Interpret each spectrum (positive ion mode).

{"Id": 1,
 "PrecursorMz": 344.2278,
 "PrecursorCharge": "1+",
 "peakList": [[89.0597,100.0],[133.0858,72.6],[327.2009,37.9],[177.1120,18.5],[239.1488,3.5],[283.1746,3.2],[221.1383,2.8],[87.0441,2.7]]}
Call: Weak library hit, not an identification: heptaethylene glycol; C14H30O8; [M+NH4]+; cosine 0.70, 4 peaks. No formula scored well. Small ions: 133.0858 C6H13O3+, 89.0597 C4H9O2+. Often a marker: 133.0858 (polyethylene glycol unit), 89.0597 (polyethylene glycol unit); isomers are possible. RT = 199 s

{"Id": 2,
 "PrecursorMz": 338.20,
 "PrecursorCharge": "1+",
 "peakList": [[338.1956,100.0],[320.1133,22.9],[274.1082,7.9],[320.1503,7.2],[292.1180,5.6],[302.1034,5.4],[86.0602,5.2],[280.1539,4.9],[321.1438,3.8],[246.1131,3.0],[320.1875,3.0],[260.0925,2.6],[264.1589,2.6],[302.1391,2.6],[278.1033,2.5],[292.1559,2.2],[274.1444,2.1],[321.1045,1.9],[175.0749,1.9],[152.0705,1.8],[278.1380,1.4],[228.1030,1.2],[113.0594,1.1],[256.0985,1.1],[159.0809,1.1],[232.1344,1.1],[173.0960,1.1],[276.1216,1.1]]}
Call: Probably not a sample metabolite as such: calcium adduct ion, CaC18H31N2Na+. RT = 198 s

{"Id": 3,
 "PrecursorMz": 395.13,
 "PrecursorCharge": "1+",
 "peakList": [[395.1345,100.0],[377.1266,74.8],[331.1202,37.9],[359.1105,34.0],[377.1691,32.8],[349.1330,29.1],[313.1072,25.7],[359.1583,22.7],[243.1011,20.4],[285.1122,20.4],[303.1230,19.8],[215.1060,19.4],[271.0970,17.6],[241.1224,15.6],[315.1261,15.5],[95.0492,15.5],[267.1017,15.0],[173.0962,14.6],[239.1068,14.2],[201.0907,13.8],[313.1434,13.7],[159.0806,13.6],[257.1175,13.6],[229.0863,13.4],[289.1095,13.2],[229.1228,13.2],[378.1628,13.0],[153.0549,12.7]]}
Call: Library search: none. No formula scored well. Small ions: 153.0549 C8H9O3+, 95.0492 C6H7O+. RT = 201 s

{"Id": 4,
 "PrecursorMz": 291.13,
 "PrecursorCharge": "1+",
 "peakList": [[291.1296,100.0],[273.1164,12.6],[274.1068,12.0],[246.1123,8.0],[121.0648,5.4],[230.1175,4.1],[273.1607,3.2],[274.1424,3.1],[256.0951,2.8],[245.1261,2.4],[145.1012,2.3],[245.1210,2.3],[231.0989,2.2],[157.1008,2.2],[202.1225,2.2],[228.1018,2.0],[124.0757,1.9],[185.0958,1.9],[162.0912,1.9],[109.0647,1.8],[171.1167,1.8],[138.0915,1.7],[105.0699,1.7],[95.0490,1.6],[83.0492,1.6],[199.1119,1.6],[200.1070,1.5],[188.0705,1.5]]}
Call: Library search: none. No formula scored well. Small ions: 138.0915 C8H12NO+, 124.0757 C7H10NO+, 121.0648 C8H9O+, 109.0647 C7H9O+, 105.0699 C8H9+, 95.0490 C6H7O+, 83.0492 C5H7O+. RT = 200 s

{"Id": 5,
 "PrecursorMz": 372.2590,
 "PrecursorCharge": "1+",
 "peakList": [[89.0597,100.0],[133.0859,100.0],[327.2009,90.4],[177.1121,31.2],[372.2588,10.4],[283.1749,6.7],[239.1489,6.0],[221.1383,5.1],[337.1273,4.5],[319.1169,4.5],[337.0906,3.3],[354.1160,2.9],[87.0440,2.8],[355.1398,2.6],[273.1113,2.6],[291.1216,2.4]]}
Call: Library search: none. No formula scored well. Small ions: 133.0859 C6H13O3+, 89.0597 C4H9O2+. Often a marker: 133.0859 (polyethylene glycol unit), 89.0597 (polyethylene glycol unit); isomers are possible. RT = 199 s

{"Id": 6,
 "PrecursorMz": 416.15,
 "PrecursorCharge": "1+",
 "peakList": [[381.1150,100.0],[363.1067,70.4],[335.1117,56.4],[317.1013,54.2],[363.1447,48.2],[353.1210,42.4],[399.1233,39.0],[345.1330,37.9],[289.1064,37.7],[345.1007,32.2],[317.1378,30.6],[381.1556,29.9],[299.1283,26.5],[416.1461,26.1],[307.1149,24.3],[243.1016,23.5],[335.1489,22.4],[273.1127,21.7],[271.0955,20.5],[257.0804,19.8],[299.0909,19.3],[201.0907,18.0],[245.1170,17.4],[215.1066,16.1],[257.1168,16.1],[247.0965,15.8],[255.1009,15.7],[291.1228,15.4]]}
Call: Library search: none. No formula scored well. RT = 201 s

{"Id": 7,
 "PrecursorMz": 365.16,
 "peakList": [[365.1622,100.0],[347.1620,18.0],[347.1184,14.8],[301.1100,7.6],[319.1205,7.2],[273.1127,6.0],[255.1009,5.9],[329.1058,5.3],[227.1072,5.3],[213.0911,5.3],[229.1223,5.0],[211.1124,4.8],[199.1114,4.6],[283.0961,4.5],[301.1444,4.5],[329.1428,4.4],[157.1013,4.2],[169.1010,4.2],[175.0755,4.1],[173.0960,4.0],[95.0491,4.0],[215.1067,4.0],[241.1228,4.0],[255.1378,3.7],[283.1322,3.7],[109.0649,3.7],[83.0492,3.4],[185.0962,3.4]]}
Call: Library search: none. No formula scored well. Small ions: 169.1010 C13H13+, 157.1013 C12H13+, 109.0649 C7H9O+, 95.0491 C6H7O+, 83.0492 C5H7O+. RT = 198 s

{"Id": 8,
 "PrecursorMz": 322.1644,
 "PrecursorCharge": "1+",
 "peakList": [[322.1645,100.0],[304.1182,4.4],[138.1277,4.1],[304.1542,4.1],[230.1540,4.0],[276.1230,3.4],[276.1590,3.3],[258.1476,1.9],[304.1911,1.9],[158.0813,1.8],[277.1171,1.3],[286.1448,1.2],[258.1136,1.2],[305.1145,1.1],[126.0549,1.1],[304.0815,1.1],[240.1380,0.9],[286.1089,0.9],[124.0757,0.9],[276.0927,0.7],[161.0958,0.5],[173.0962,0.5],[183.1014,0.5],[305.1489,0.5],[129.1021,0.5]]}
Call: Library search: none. No formula scored well. Small ions: 158.0813 C7H12NO3+, 138.1277 C9H16N+, 129.1021 C6H13N2O+, 126.0549 C6H8NO2+, 124.0757 C7H10NO+. RT = 199 s

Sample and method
Source given for the study: environmental samples
MS platform: Q Exactive
Study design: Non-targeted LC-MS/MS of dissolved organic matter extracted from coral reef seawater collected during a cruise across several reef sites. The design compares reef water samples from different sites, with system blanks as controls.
Setting: coral reef
Extract: PPL solid phase extraction
Material: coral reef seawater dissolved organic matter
Title: Coral Reef DOM - HRAMP
Accession: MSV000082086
